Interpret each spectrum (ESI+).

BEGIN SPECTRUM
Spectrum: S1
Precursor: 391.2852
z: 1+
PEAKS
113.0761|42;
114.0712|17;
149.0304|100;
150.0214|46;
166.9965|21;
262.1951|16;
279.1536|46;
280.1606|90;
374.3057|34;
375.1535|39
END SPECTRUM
Ion formula probably C24H39O4+. Much of the strong signal is not assigned to this ion. RT = 19.7 min

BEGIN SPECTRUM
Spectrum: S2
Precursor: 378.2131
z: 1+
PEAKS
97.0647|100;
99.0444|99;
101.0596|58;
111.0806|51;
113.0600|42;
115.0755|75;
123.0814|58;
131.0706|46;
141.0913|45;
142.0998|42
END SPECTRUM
Ion formula probably C17H32NO8+. A better scan would help confirm this. Confidence 0.79. RT = 20.0 min.
Peak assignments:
  97.0647: C6H9O+
  99.0444: C5H7O2+
  101.0596: C5H9O2+
  111.0806: C7H11O+
  113.0600: C6H9O2+
  115.0755: C6H11O2+
  123.0814: C8H11O+
  131.0706: C6H11O3+
  141.0913: C8H13O2+

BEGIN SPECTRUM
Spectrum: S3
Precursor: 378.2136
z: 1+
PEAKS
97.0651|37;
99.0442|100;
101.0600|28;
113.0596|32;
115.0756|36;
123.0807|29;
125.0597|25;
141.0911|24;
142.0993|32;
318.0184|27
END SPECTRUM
Ion formula probably C17H32NO8+. A better scan would help confirm this. Confidence 0.79. RT = 20.5 min.
Peak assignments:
  97.0651: C6H9O+
  99.0442: C5H7O2+
  101.0600: C5H9O2+
  113.0596: C6H9O2+
  115.0756: C6H11O2+
  123.0807: C8H11O+
  125.0597: C7H9O2+
  141.0911: C8H13O2+

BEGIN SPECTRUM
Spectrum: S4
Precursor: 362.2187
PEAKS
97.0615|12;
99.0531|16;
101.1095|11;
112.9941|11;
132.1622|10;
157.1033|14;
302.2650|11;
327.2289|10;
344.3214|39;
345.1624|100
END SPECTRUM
The ion is C17H32NO7+. A better scan would help confirm this. RT = 20.0 min

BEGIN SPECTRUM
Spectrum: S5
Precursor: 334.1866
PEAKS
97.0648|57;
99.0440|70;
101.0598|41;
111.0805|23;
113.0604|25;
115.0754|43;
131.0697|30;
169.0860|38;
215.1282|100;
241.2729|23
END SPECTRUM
Ion formula probably C15H28NO7+. The call may need more than this one scan. Confidence 0.82. RT = 19.8 min.
Peak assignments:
  97.0648: C6H9O+
  99.0440: C5H7O2+
  101.0598: C5H9O2+
  111.0805: C7H11O+
  113.0604: C6H9O2+
  115.0754: C6H11O2+
  131.0697: C6H11O3+
  169.0860: C9H13O3+ (loss of C6H15NO4)
  215.1282: C11H19O4+ (loss of C4H9NO3)

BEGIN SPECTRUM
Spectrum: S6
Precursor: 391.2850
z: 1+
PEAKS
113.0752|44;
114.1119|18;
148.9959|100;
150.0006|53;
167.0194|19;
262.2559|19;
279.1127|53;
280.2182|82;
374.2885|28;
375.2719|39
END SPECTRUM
Ion formula probably C24H39O4+. A better scan would help confirm this. Much of the strong signal is not assigned to this ion. RT = 20.0 min

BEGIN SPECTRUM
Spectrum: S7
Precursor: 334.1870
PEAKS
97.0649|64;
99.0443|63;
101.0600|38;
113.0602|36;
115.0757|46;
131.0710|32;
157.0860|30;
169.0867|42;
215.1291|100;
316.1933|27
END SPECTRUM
Ion formula probably C15H28NO7+. The call may need more than this one scan. Confidence 0.82. RT = 19.5 min.
Peak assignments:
  97.0649: C6H9O+
  99.0443: C5H7O2+
  101.0600: C5H9O2+
  113.0602: C6H9O2+
  115.0757: C6H11O2+
  131.0710: C6H11O3+
  157.0860: C8H13O3+ (loss of C7H15NO4)
  169.0867: C9H13O3+ (loss of C6H15NO4)
  215.1291: C11H19O4+ (loss of C4H9NO3)

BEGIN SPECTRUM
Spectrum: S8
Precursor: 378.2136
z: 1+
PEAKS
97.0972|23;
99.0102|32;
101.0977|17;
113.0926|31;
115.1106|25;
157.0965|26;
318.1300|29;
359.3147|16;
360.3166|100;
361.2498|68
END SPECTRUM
Ion formula probably C17H32NO8+. A better scan would help confirm this. RT = 20.5 min

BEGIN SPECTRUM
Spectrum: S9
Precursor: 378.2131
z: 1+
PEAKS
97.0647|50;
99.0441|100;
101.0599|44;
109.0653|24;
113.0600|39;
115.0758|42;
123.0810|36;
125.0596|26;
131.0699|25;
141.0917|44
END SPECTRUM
Ion formula probably C17H32NO8+. A better scan would help confirm this. Confidence 0.69. RT = 19.8 min.
Peak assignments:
  97.0647: C6H9O+
  99.0441: C5H7O2+
  101.0599: C5H9O2+
  109.0653: C7H9O+
  113.0600: C6H9O2+
  115.0758: C6H11O2+
  123.0810: C8H11O+
  125.0596: C7H9O2+
  131.0699: C6H11O3+
  141.0917: C8H13O2+

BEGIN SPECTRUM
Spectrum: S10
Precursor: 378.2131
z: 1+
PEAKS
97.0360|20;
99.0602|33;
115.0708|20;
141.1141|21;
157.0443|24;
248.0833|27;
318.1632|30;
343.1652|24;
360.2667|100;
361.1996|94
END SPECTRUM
Ion formula probably C17H32NO8+. A better scan would help confirm this. RT = 19.8 min

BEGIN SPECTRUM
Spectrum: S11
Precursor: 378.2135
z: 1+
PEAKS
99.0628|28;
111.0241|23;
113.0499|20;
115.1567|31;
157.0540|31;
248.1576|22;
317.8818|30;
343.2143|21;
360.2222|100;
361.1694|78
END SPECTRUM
Ion formula probably C17H32NO8+. A better scan would help confirm this. RT = 19.7 min

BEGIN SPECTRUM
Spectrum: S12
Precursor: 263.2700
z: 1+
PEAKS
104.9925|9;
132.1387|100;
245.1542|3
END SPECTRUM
Ion formula probably C14H35N2O2+. Confidence 0.74. RT = 20.1 min.
Peak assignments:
  132.1387: C7H18NO+ (loss of C7H17NO)

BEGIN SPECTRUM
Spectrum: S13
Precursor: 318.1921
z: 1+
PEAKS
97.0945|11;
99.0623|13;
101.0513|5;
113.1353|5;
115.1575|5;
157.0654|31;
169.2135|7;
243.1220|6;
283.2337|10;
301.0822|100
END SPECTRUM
The ion is C15H28NO6+. A better scan would help confirm this. Much of the strong signal is not assigned to this ion. RT = 20.3 min

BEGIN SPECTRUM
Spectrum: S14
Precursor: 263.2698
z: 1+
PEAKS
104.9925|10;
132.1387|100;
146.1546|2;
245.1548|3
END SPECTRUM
Ion formula probably C14H35N2O2+. Confidence 0.74. RT = 19.9 min.
Peak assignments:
  132.1387: C7H18NO+ (loss of C7H17NO)

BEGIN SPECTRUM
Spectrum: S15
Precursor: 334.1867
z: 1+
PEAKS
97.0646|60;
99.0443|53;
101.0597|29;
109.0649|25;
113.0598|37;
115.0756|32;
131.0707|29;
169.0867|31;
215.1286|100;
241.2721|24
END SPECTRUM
Ion formula probably C15H28NO7+. The call may need more than this one scan. Confidence 0.82. RT = 20.2 min.
Peak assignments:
  97.0646: C6H9O+
  99.0443: C5H7O2+
  101.0597: C5H9O2+
  109.0649: C7H9O+
  113.0598: C6H9O2+
  115.0756: C6H11O2+
  131.0707: C6H11O3+
  169.0867: C9H13O3+ (loss of C6H15NO4)
  215.1286: C11H19O4+ (loss of C4H9NO3)

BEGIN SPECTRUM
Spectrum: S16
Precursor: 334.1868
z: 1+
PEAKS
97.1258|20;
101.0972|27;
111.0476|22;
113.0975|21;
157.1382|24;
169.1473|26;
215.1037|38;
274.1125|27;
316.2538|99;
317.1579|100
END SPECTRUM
No formula scored well. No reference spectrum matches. RT = 19.7 min

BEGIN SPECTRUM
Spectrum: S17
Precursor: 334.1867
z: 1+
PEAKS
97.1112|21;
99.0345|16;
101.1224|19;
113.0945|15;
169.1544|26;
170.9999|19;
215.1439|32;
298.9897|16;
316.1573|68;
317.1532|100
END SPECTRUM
No formula scored well. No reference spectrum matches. RT = 20.0 min

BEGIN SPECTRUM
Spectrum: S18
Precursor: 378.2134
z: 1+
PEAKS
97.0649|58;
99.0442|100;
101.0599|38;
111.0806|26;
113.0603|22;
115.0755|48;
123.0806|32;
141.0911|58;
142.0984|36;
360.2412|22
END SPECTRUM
Ion formula probably C17H32NO8+. A better scan would help confirm this. Confidence 0.79. RT = 20.1 min.
Peak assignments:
  97.0649: C6H9O+
  99.0442: C5H7O2+
  101.0599: C5H9O2+
  111.0806: C7H11O+
  113.0603: C6H9O2+
  115.0755: C6H11O2+
  123.0806: C8H11O+
  141.0911: C8H13O2+

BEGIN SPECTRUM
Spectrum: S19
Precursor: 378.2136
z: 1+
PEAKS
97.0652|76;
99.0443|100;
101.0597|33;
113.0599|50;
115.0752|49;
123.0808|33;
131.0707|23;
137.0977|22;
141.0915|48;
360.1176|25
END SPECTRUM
Ion formula probably C17H32NO8+. A better scan would help confirm this. Confidence 0.79. RT = 19.5 min.
Peak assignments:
  97.0652: C6H9O+
  99.0443: C5H7O2+
  101.0597: C5H9O2+
  113.0599: C6H9O2+
  115.0752: C6H11O2+
  123.0808: C8H11O+
  131.0707: C6H11O3+
  141.0915: C8H13O2+

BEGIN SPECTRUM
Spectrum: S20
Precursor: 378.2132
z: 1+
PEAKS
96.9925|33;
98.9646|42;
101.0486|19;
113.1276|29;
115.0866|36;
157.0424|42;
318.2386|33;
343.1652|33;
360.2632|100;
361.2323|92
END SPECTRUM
Ion formula probably C17H32NO8+. A better scan would help confirm this. RT = 20.3 min

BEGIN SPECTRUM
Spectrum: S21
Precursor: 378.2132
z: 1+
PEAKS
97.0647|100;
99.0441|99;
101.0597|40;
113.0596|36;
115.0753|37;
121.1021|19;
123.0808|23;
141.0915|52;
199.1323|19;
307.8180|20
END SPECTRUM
Ion formula probably C17H32NO8+. A better scan would help confirm this. Confidence 0.79. RT = 20.3 min.
Peak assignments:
  97.0647: C6H9O+
  99.0441: C5H7O2+
  101.0597: C5H9O2+
  113.0596: C6H9O2+
  115.0753: C6H11O2+
  121.1021: C9H13+
  123.0808: C8H11O+
  141.0915: C8H13O2+
  199.1323: C11H19O3+ (loss of C6H13NO5)

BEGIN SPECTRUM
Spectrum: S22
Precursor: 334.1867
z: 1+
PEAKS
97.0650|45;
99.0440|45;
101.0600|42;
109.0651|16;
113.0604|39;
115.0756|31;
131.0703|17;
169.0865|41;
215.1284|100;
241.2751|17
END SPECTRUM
Ion formula probably C15H28NO7+. The call may need more than this one scan. Confidence 0.82. RT = 20.0 min.
Peak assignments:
  97.0650: C6H9O+
  99.0440: C5H7O2+
  101.0600: C5H9O2+
  109.0651: C7H9O+
  113.0604: C6H9O2+
  115.0756: C6H11O2+
  131.0703: C6H11O3+
  169.0865: C9H13O3+ (loss of C6H15NO4)
  215.1284: C11H19O4+ (loss of C4H9NO3)

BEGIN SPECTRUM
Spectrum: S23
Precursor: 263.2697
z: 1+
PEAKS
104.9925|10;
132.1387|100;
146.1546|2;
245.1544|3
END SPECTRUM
Ion formula probably C14H35N2O2+. Confidence 0.74. RT = 19.8 min.
Peak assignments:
  132.1387: C7H18NO+ (loss of C7H17NO)

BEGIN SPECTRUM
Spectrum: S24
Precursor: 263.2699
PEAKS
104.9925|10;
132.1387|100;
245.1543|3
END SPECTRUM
Ion formula probably C14H35N2O2+. Confidence 0.74. RT = 20.4 min.
Peak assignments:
  132.1387: C7H18NO+ (loss of C7H17NO)

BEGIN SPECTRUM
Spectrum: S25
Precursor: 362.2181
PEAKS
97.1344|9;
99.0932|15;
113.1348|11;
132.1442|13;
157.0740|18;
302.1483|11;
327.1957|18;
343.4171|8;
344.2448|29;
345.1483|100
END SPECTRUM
The ion is C17H32NO7+. A better scan would help confirm this. RT = 20.3 min

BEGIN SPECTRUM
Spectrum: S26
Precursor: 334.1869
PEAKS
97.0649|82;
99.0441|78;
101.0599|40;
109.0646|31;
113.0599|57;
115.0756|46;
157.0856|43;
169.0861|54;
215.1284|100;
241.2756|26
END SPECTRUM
Ion formula probably C15H28NO7+. The call may need more than this one scan. Confidence 0.82. RT = 20.4 min.
Peak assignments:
  97.0649: C6H9O+
  99.0441: C5H7O2+
  101.0599: C5H9O2+
  109.0646: C7H9O+
  113.0599: C6H9O2+
  115.0756: C6H11O2+
  157.0856: C8H13O3+ (loss of C7H15NO4)
  169.0861: C9H13O3+ (loss of C6H15NO4)
  215.1284: C11H19O4+ (loss of C4H9NO3)

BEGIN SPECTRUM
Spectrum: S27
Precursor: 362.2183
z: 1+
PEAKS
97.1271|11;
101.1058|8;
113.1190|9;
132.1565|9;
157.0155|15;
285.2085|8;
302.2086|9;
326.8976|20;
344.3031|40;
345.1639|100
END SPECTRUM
The ion is C17H32NO7+. A better scan would help confirm this. RT = 19.8 min

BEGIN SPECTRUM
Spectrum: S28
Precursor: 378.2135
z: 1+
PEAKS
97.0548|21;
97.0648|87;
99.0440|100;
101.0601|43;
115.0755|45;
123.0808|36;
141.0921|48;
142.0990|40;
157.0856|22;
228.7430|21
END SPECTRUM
Ion formula probably C17H32NO8+. A better scan would help confirm this. Confidence 0.79. RT = 19.7 min.
Peak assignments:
  97.0648: C6H9O+
  99.0440: C5H7O2+
  101.0601: C5H9O2+
  115.0755: C6H11O2+
  123.0808: C8H11O+
  141.0921: C8H13O2+
  157.0856: C8H13O3+

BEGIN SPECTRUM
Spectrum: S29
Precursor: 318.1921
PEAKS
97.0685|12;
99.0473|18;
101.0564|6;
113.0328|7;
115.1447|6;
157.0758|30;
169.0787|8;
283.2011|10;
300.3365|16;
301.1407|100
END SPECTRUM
The ion is C15H28NO6+. A better scan would help confirm this. Much of the strong signal is not assigned to this ion. RT = 20.1 min

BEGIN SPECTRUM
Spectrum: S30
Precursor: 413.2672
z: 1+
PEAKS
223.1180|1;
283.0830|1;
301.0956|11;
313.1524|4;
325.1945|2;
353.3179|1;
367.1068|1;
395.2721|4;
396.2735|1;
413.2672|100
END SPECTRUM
Ion formula probably C24H38NaO4+. A better scan would help confirm this. RT = 20.4 min

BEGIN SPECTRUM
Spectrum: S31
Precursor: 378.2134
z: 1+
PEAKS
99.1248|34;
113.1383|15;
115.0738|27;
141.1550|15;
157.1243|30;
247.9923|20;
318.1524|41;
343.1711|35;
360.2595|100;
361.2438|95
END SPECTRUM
Ion formula probably C17H32NO8+. A better scan would help confirm this. RT = 20.2 min

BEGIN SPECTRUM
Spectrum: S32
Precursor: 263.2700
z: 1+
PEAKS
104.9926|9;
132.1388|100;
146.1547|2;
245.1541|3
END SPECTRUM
Ion formula probably C14H35N2O2+. Confidence 0.74. RT = 20.2 min.
Peak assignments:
  132.1388: C7H18NO+ (loss of C7H17NO)

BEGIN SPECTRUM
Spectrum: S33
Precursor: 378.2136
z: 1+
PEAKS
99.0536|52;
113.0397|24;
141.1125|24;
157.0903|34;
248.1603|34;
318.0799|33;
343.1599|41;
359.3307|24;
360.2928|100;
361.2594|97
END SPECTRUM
Ion formula probably C17H32NO8+. A better scan would help confirm this. RT = 19.5 min

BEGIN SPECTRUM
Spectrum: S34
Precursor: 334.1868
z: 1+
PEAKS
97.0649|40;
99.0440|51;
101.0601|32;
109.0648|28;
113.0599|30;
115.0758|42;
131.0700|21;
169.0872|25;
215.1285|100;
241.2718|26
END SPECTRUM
Ion formula probably C15H28NO7+. The call may need more than this one scan. Confidence 0.82. RT = 19.7 min.
Peak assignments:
  97.0649: C6H9O+
  99.0440: C5H7O2+
  101.0601: C5H9O2+
  109.0648: C7H9O+
  113.0599: C6H9O2+
  115.0758: C6H11O2+
  131.0700: C6H11O3+
  169.0872: C9H13O3+ (loss of C6H15NO4)
  215.1285: C11H19O4+ (loss of C4H9NO3)

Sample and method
Instrument: LTQ Velos ETD
Sample metadata: run type: blank; method: LC-MS/MS lipidomics positive mode
Data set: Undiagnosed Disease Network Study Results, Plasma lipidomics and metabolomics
